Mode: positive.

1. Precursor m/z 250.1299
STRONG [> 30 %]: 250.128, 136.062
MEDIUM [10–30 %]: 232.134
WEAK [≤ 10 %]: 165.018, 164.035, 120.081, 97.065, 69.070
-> Ranked ion formulas (unconfirmed): C11H16N5O2+ (score 0.83, explains 59%). Under C11H16N5O2+: peaks explained: 136.062 C5H6N5+, 97.065 C6H9O+. tR 1.0 min.

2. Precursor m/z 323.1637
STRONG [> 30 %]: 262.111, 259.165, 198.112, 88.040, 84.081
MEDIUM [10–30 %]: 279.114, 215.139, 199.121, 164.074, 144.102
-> Small ions: 144.102 C7H14NO2+, 88.040 C3H6NO2+, 84.081 C5H10N+. Often a marker: 84.081 (lysine or pipecolate immonium); isomers are possible. Ranked ion formulas (unconfirmed): C13H27N2O5S+ (score 0.46, explains 87%). tR 1.4 min.

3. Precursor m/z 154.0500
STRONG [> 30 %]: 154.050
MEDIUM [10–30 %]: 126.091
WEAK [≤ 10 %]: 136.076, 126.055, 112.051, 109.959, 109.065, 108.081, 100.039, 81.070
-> Tentative composition C7H8NO3+. tR 0.6 min.

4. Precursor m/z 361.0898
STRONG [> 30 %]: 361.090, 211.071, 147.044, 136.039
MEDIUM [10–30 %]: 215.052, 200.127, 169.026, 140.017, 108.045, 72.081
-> Small ions: 108.045 C6H6NO+, 72.081 C4H10N+. tR 1.4 min.

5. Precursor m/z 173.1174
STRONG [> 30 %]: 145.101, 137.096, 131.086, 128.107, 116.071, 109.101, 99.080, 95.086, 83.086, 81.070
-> Precursor loses 2 H2O to 137.096, CH2O2 + H2O to 109.101. Small ions: 128.107 C7H14NO+, 116.071 C5H10NO2+, 109.101 C8H13+, 99.080 C6H11O+, 95.086 C7H11+, 83.086 C6H11+, 81.070 C6H9+. tR 1.2 min.

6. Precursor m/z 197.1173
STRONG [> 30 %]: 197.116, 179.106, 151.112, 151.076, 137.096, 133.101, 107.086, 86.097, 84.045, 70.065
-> Precursor loses H2O to 179.106, CH2O2 to 151.112, C2H6O to 151.076, C2H4O2 to 137.096. Small ions: 151.112 C10H15O+, 151.076 C9H11O2+, 137.096 C9H13O+, 107.086 C8H11+, 86.097 C5H12N+. Often a marker: 86.097 (leucine or isoleucine immonium); isomers are possible. tR 0.8 min.

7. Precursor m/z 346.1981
STRONG [> 30 %]: 171.149 [C9H19N2O+], 72.081 [C4H10N+]
MEDIUM [10–30 %]: 199.144 [C10H19N2O2+], 162.076 [C6H12NO4+], 148.061 [C5H10NO4+], 144.066 [C6H10NO3+], 136.076 [C8H10NO+], 86.097 [C5H12N+]
WEAK [≤ 10 %]: 183.113 [C9H15N2O2+], 118.086 [C5H12NO2+]
-> Tentatively Val-Val-Glu, CC(C)C(N)C(=O)NC(C(=O)NC(CCC(=O)O)C(=O)O)C(C)C or a related isomer (C15H27N3O6, [M+H]+). Likely class: Polypeptides. (p = 0.60). tR 1.0 min.
Candidates for C15H27N3O6 [M+H]+, with the chance of each: 0.60 Val-Val-Glu, CC(C)C(N)C(=O)NC(C(=O)NC(CCC(=O)O)C(=O)O)C(C)C | 0.40 not listed

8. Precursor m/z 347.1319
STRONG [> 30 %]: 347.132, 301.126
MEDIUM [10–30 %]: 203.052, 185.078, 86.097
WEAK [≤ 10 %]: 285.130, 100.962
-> Precursor loses CH2O2 to 301.126, C6H10O5 to 185.078. Small ions: 86.097 C5H12N+. tR 1.7 min.

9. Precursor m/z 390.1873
STRONG [> 30 %]: 215.139 [C10H19N2O3+], 197.129 [C10H17N2O2+], 148.061 [C5H10NO4+], 102.055 [C4H8NO2+], 86.097 [C5H12N+]
MEDIUM [10–30 %]: 162.076 [C6H12NO4+], 144.066 [C6H10NO3+], 132.102 [C6H14NO2+], 129.066 [C5H9N2O2+], 84.045 [C4H6NO+]
-> Tentatively Leu-Glu-Glu, CC(C)CC(N)C(=O)NC(CCC(=O)O)C(=O)NC(CCC(=O)O)C(=O)O or a related isomer (C16H27N3O8, [M+H]+). Likely class: Polypeptides. (p = 0.52). tR 1.2 min.
Candidates for C16H27N3O8 [M+H]+, with the chance of each: 0.40 Leu-Glu-Glu, CC(C)CC(N)C(=O)NC(CCC(=O)O)C(=O)NC(CCC(=O)O)C(=O)O | 0.06 Ile-Glu-Glu, CCC(C)C(N)C(=O)NC(CCC(=O)O)C(=O)NC(CCC(=O)O)C(=O)O | 0.54 not listed

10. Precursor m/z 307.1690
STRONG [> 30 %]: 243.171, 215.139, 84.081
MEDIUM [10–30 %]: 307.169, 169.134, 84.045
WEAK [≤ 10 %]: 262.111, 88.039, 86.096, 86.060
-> Ranked ion formulas (unconfirmed): C13H27N2O4S+ (score 0.87, explains 98%). The first would be C13H26N2O4S as [M+H]+. Under C13H27N2O4S+: fragment formulas: 262.111 C11H20NO4S+, 243.171 C12H23N2O3+, 215.139 C10H19N2O3+, 169.134 C9H17N2O+, 86.060 C4H8NO+, 84.081 C5H10N+, 84.045 C4H6NO+. tR 1.0 min.

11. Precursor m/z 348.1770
STRONG [> 30 %]: 201.124 [C9H17N2O3+], 187.144 [C9H19N2O2+], 175.152, 174.149 [C9H20NO2+], 173.129 [C8H17N2O2+], 86.097 [C5H12N+], 72.081 [C4H10N+]
MEDIUM [10–30 %]: 148.060 [C5H10NO4+], 120.066 [C4H10NO3+], 102.055 [C4H8NO2+]
-> Likely formula C14H25N3O7 ([M+H]+, ion C14H26N3O7+). Likely class: Polypeptides. (p = 0.94). tR 0.5 min.
Candidates for C14H25N3O7 [M+H]+, with the chance of each: 0.17 Leu-Ser-Glu, CC(C)CC(N)C(=O)NC(CO)C(=O)NC(CCC(=O)O)C(=O)O | 0.83 not listed

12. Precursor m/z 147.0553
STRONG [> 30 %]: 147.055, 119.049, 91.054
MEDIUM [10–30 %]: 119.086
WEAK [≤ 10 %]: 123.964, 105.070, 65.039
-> Ion formula C8H7N2O+; adduct and structure open. tR 1.5 min.

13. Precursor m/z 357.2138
STRONG [> 30 %]: 86.097 [C5H12N+]
MEDIUM [10–30 %]: 242.150 [C11H20N3O3+], 131.118 [C6H15N2O+], 129.102 [C6H13N2O+], 116.071 [C5H10NO2+], 70.065 [C4H8N+]
WEAK [≤ 10 %]: 225.124 [C11H17N2O3+], 220.097, 208.097 [C11H14NO3+], 84.081 [C5H10N+]
-> Tentatively Ile-Gln-Pro, CCC(C)C(N)C(=O)NC(CCC(N)=O)C(=O)N1CCCC1C(=O)O or a related isomer (C16H28N4O5, [M+H]+). Likely class: Carboxylic acids and derivatives. (p = 0.51). tR 0.9 min.

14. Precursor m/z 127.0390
STRONG [> 30 %]: 127.039 [C6H7O3+ (precursor)], 81.070
MEDIUM [10–30 %]: 109.065, 109.029 [C6H5O2+], 99.044 [C5H7O2+], 85.065, 83.049 [C5H7O+], 81.034 [C5H5O+], 71.050 [C4H7O+]
WEAK [≤ 10 %]: 55.018 [C3H3O+]
-> Ion formula C6H7O3+; adduct and structure open. (p = 0.99). tR 1.7 min.

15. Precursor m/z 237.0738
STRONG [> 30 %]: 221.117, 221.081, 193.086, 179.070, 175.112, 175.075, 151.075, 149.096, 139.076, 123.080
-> Small ions: 139.076 C8H11O2+, 123.080 C8H11O+. tR 1.5 min.

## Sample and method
Source given for the study: environmental samples
Mass spectrometer: Q Exactive
Method: C18 reversed-phase, positive mode, Q Exactive DDA
Project: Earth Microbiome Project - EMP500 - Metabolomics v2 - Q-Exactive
